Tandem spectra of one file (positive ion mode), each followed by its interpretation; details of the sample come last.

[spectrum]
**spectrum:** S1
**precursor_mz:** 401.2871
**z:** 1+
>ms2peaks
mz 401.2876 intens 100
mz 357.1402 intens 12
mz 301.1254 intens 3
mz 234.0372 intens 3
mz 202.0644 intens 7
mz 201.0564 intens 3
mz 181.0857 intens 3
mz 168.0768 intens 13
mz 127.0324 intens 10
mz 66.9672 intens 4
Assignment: By mass alone: 168.0768 C7H10N3O2+. RT = 728 s

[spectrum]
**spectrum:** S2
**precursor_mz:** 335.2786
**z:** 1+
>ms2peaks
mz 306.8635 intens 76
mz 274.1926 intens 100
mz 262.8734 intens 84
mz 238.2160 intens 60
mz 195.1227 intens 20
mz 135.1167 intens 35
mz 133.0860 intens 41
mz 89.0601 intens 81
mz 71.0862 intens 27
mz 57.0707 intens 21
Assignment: Tentative composition C18H39O5+. RT = 728 s

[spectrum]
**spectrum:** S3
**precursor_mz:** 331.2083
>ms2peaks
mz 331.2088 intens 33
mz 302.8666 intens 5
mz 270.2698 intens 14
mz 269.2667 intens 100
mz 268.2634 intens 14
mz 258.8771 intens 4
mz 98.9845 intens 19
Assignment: Tentative composition C15H32NaO6+. Another ion of the same compound would help confirm this. Some main peaks are unassigned, so the spectrum may be mixed. RT = 728 s

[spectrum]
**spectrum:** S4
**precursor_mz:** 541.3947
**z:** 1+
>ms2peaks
mz 274.9537 intens 4
mz 117.0915 intens 21 "C6H13O2+"
mz 101.0600 intens 22 "C5H9O2+"
mz 99.0450 intens 4
mz 59.0499 intens 100 "C3H7O+"
Assignment: [M+H]+ of C27H56O10, probably PPG (9), CC(O)COC(C)COC(C)COC(C)COC(C)COC(C)COC(C)COC(C)COC(C)CO. RT = 730 s.
Ranked candidates for C27H56O10 [M+H]+: 0.71 PPG (9), CC(O)COC(C)COC(C)COC(C)COC(C)COC(C)COC(C)COC(C)COC(C)CO; 0.29 other

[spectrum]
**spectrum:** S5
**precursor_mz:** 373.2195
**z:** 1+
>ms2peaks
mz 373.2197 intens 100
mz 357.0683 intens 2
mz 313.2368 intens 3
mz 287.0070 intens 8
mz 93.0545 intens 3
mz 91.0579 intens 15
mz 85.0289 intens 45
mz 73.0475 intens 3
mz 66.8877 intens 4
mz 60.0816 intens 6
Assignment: By mass alone: 93.0545 C3H9O3+, 85.0289 C4H5O2+, 60.0816 C3H10N+. Possible markers: 85.0289 (the acylcarnitine marker). RT = 730 s

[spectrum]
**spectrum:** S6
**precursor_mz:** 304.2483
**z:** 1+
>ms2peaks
mz 290.8406 intens 9
mz 277.8694 intens 5
mz 259.8590 intens 19
mz 254.8817 intens 4
mz 242.2385 intens 21
mz 241.2354 intens 6
mz 233.8799 intens 6
mz 199.1690 intens 6 "C12H23O2+"
mz 111.1171 intens 100 "C8H15+"
mz 69.0705 intens 24 "C5H9+"
Assignment: [M+NH4]+ of C16H30O4; best candidate, uncertain: 2,2,4-Trimethyl-1,3-pentadienol diisobutyrate, CC(C)C(=O)OCC(C)(C)C(OC(=O)C(C)C)C(C)C. RT = 731 s.
Ranked candidates for C16H30O4 [M+NH4]+: 0.69 2,2,4-Trimethyl-1,3-pentadienol diisobutyrate, CC(C)C(=O)OCC(C)(C)C(OC(=O)C(C)C)C(C)C; 0.05 (3-butanoyloxy-2,2,4-trimethylpentyl) butanoate, CCCC(=O)OCC(C)(C)C(OC(=O)CCC)C(C)C; 0.26 other

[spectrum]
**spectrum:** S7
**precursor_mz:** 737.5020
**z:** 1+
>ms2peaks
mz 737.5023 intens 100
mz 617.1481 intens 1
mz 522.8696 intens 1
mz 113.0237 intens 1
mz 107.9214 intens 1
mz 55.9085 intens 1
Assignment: Ion formula C36H74NaO13+; adduct and structure open. Another ion of the same compound would help confirm this. RT = 731 s

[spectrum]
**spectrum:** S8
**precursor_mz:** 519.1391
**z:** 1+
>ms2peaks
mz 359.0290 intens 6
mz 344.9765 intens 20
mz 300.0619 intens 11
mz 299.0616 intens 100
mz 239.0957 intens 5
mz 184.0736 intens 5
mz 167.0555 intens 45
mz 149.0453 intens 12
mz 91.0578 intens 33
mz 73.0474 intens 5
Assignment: Likely siloxane background ion. RT = 732 s

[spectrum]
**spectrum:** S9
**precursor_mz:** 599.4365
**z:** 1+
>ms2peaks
mz 518.0317 intens 4
mz 471.4919 intens 4
mz 331.0530 intens 4
mz 132.1089 intens 4
mz 117.0913 intens 23 "C6H13O2+"
mz 101.0602 intens 25 "C5H9O2+"
mz 59.0499 intens 100 "C3H7O+"
Assignment: [M+H]+ of C30H62O11; a weak lead is CC(O)COC(C)COC(C)COC(C)COC(C)COCC(C)OCC(C)OCC(C)OCC(C)OCC(C)O or something close to it. Likely class: Organooxygen compounds. RT = 733 s.
Ranked candidates for C30H62O11 [M+H]+: 0.30 PPG (10), CC(O)COC(C)COC(C)COC(C)COC(C)COC(C)COC(C)COC(C)COC(C)COC(C)CO; 0.13 CC(O)COC(C)COC(C)COC(C)COC(C)COCC(C)OCC(C)OCC(C)OCC(C)OCC(C)O; 0.57 other

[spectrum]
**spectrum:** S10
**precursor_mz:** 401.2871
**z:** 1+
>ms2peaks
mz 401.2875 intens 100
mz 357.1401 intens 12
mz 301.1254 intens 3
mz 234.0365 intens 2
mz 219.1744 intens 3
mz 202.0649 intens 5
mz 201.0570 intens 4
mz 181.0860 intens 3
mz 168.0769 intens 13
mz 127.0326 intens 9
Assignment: By mass alone: 168.0769 C7H10N3O2+. RT = 734 s

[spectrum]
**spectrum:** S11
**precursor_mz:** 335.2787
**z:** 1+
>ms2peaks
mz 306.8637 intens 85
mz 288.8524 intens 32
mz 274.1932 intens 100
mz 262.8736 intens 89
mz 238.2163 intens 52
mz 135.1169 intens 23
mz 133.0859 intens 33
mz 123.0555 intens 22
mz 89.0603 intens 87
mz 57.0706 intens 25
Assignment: Tentative composition C18H39O5+. Some main peaks are unassigned, so the spectrum may be mixed. RT = 734 s

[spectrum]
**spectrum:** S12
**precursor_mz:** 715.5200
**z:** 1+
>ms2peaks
mz 117.0911 intens 22 "C6H13O2+"
mz 101.0601 intens 10 "C5H9O2+"
mz 59.0500 intens 100 "C3H7O+"
mz 57.0343 intens 8 "C3H5O+"
Assignment: [M+H]+ of C36H74O13, probably PPG (12), CC(O)COC(C)COC(C)COC(C)COC(C)COC(C)COC(C)COC(C)COC(C)COC(C)COC(C)COC(C)CO. RT = 735 s.
Ranked candidates for C36H74O13 [M+H]+: 0.89 PPG (12), CC(O)COC(C)COC(C)COC(C)COC(C)COC(C)COC(C)COC(C)COC(C)COC(C)COC(C)COC(C)CO; 0.11 other

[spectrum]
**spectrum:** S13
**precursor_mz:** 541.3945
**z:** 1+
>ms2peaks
mz 117.0914 intens 17 "C6H13O2+"
mz 115.0757 intens 3
mz 101.0599 intens 23 "C5H9O2+"
mz 59.0499 intens 100 "C3H7O+"
mz 57.0343 intens 10 "C3H5O+"
Assignment: [M+H]+ of C27H56O10, probably PPG (9), CC(O)COC(C)COC(C)COC(C)COC(C)COC(C)COC(C)COC(C)COC(C)CO. RT = 735 s.
Ranked candidates for C27H56O10 [M+H]+: 0.71 PPG (9), CC(O)COC(C)COC(C)COC(C)COC(C)COC(C)COC(C)COC(C)COC(C)CO; 0.29 other

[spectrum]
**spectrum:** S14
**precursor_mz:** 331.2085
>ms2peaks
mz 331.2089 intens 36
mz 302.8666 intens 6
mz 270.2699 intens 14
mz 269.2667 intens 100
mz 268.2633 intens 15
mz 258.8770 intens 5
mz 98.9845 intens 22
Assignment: Tentative composition C15H32NaO6+. Another ion of the same compound would help confirm this. Some main peaks are unassigned, so the spectrum may be mixed. RT = 736 s

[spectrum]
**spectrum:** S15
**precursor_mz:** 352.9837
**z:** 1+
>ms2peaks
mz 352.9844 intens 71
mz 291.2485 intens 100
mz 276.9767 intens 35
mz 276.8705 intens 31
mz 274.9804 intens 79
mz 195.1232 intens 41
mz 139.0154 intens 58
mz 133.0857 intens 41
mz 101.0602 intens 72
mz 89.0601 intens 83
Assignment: By mass alone: 101.0602 C5H9O2+, 89.0601 C4H9O2+. Possible markers: 89.0601 (polyethylene glycol unit). RT = 737 s

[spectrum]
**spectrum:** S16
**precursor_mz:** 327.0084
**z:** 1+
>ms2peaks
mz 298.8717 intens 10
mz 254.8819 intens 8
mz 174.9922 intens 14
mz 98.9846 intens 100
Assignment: Tentative composition C9H19Cl3O4P+. RT = 738 s.
Ranked candidates for C9H18Cl3O4P [M+H]+: 0.22 Tris(1-chloro-2-propyl)phosphate, CC(CCl)OP(=O)(OC(C)CCl)OC(C)CCl; 0.78 other

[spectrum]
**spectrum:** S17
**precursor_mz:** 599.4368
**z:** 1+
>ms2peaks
mz 117.0911 intens 17 "C6H13O2+"
mz 101.0601 intens 21 "C5H9O2+"
mz 59.0499 intens 100 "C3H7O+"
mz 57.0341 intens 7 "C3H5O+"
Assignment: [M+H]+ of C30H62O11; a weak lead is CC(O)COC(C)COC(C)COC(C)COC(C)COCC(C)OCC(C)OCC(C)OCC(C)OCC(C)O or something close to it. RT = 739 s.
Ranked candidates for C30H62O11 [M+H]+: 0.30 PPG (10), CC(O)COC(C)COC(C)COC(C)COC(C)COC(C)COC(C)COC(C)COC(C)COC(C)CO; 0.13 CC(O)COC(C)COC(C)COC(C)COC(C)COCC(C)OCC(C)OCC(C)OCC(C)OCC(C)O; 0.57 other

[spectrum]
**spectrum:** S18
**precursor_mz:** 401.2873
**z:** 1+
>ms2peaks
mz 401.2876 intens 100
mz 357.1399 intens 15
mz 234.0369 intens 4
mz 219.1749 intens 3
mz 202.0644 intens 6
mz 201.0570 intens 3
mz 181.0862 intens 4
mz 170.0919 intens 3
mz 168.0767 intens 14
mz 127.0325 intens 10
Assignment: By mass alone: 168.0767 C7H10N3O2+. RT = 739 s

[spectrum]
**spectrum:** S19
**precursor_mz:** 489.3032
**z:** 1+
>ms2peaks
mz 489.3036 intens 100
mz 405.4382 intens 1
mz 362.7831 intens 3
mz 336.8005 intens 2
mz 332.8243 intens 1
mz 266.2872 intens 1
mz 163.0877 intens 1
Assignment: Ion formula C23H46NaO9+; adduct and structure open. Another ion of the same compound would help confirm this. RT = 739 s

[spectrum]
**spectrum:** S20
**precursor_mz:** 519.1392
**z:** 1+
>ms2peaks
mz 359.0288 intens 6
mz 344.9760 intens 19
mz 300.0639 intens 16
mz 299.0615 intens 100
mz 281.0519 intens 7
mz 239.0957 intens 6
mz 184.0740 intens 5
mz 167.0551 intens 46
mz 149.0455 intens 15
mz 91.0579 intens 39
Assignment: Likely siloxane background ion. RT = 740 s

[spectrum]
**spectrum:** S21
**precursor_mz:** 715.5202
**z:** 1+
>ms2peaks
mz 117.0913 intens 15 "C6H13O2+"
mz 115.0756 intens 5 "C6H11O2+"
mz 101.0599 intens 10 "C5H9O2+"
mz 59.0500 intens 100 "C3H7O+"
mz 57.0342 intens 5 "C3H5O+"
Assignment: [M+H]+ of C36H74O13, probably PPG (12), CC(O)COC(C)COC(C)COC(C)COC(C)COC(C)COC(C)COC(C)COC(C)COC(C)COC(C)COC(C)CO. Likely class: Organooxygen compounds. RT = 740 s.
Ranked candidates for C36H74O13 [M+H]+: 0.90 PPG (12), CC(O)COC(C)COC(C)COC(C)COC(C)COC(C)COC(C)COC(C)COC(C)COC(C)COC(C)COC(C)CO; 0.10 other

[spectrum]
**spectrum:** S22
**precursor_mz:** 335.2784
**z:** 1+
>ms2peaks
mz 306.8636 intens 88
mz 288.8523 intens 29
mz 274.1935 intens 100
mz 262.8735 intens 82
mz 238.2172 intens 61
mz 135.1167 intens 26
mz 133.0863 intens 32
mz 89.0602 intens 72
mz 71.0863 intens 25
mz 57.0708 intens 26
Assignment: Tentative composition C18H39O5+. Some main peaks are unassigned, so the spectrum may be mixed. RT = 741 s

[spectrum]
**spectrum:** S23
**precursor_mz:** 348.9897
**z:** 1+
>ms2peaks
mz 348.9897 intens 62 "precursor"
mz 313.0108 intens 3
mz 272.9820 intens 100 "C6H13Cl2NaO4P+ (C3H5Cl lost)"
mz 272.8747 intens 27
mz 215.0246 intens 10
mz 210.8737 intens 4
mz 196.9742 intens 17
mz 139.0154 intens 35
mz 69.0706 intens 12 "C5H9+"
mz 59.0499 intens 11 "C3H7O+"
Assignment: Likely Tris(1-chloro-2-propyl)phosphate, CC(CCl)OP(=O)(OC(C)CCl)OC(C)CCl or a close isomer (C9H18Cl3O4P, [M+Na]+). RT = 742 s.
Ranked candidates for C9H18Cl3O4P [M+Na]+: 0.47 Tris(1-chloro-2-propyl)phosphate, CC(CCl)OP(=O)(OC(C)CCl)OC(C)CCl; 0.09 Tris(3-chloropropyl) phosphate, O=P(OCCCCl)(OCCCCl)OCCCCl; 0.06 Tris(2-chloropropyl) phosphate, CC(Cl)COP(=O)(OCC(C)Cl)OCC(C)Cl; 0.05 bis(1-chloropropan-2-yl) 2-chloropropyl phosphate, CC(Cl)COP(=O)(OC(C)CCl)OC(C)CCl; 0.33 other

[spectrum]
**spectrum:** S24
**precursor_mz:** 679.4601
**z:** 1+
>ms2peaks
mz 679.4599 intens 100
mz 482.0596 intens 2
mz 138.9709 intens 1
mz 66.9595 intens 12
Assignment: Ion formula C33H68NaO12+; adduct and structure open. Another ion of the same compound would help confirm this. RT = 742 s

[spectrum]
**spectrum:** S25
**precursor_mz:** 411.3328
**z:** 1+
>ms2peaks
mz 411.3327 intens 100 "precursor"
mz 394.3063 intens 18 "C22H40N3O3+ (NH3 lost)"
mz 352.2850 intens 13 "C21H38NO3+ (CH5N3 lost)"
mz 175.1192 intens 15 "C6H15N4O2+"
mz 158.0924 intens 23 "C6H12N3O2+"
mz 116.0709 intens 7 "C5H10NO2+"
mz 115.0870 intens 7 "C5H11N2O+"
mz 70.0657 intens 7 "C4H8N+"
mz 66.9467 intens 7
mz 59.0499 intens 8 "C3H7O+"
Assignment: Tentatively the lipid FA 16:1 amide of arginine (C22H42N4O3, [M+H]+). RT = 742 s

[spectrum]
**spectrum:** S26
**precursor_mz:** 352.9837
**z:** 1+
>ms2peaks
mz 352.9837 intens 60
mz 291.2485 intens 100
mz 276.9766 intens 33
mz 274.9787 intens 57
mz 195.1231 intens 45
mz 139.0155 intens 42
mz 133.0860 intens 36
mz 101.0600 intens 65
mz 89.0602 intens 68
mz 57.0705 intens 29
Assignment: By mass alone: 133.0860 C6H13O3+, 101.0600 C5H9O2+, 89.0602 C4H9O2+, 57.0705 C4H9+. Possible markers: 133.0860 (polyethylene glycol unit), 89.0602 (polyethylene glycol unit). RT = 743 s

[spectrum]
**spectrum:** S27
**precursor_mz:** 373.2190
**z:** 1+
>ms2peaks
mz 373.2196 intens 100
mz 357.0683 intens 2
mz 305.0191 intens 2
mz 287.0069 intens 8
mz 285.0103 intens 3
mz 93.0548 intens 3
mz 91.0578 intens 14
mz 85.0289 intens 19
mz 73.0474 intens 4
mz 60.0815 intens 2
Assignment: By mass alone: 93.0548 C3H9O3+, 85.0289 C4H5O2+, 60.0815 C3H10N+. Possible markers: 85.0289 (the acylcarnitine marker). RT = 744 s

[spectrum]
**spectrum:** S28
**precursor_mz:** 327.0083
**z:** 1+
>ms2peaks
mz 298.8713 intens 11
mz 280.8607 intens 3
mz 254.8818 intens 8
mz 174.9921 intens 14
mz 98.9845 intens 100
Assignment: Tentative composition C9H19Cl3O4P+. RT = 744 s.
Ranked candidates for C9H18Cl3O4P [M+H]+: 0.22 Tris(1-chloro-2-propyl)phosphate, CC(CCl)OP(=O)(OC(C)CCl)OC(C)CCl; 0.78 other

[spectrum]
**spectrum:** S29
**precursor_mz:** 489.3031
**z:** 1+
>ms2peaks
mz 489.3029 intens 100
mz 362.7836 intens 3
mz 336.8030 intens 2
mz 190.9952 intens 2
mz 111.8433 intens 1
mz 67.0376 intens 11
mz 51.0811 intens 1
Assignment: Ion formula C23H46NaO9+; adduct and structure open. Another ion of the same compound would help confirm this. RT = 745 s

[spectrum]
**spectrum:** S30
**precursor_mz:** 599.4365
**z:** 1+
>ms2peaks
mz 117.0913 intens 26 "C6H13O2+"
mz 101.0601 intens 18 "C5H9O2+"
mz 59.0499 intens 100 "C3H7O+"
mz 57.0342 intens 12 "C3H5O+"
Assignment: [M+H]+ of C30H62O11; a weak lead is CC(O)COC(C)COC(C)COC(C)COC(C)COCC(C)OCC(C)OCC(C)OCC(C)OCC(C)O or something close to it. RT = 745 s.
Ranked candidates for C30H62O11 [M+H]+: 0.30 PPG (10), CC(O)COC(C)COC(C)COC(C)COC(C)COC(C)COC(C)COC(C)COC(C)COC(C)CO; 0.13 CC(O)COC(C)COC(C)COC(C)COC(C)COCC(C)OCC(C)OCC(C)OCC(C)OCC(C)O; 0.57 other

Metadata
Organism: Bathymodiolus puteoserpentis
Acquired on: Q Exactive
Preparation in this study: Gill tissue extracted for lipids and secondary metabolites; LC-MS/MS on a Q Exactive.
Material: gill tissue
Project: Bathymodiolus comp
Keywords: metabolomics
MassIVE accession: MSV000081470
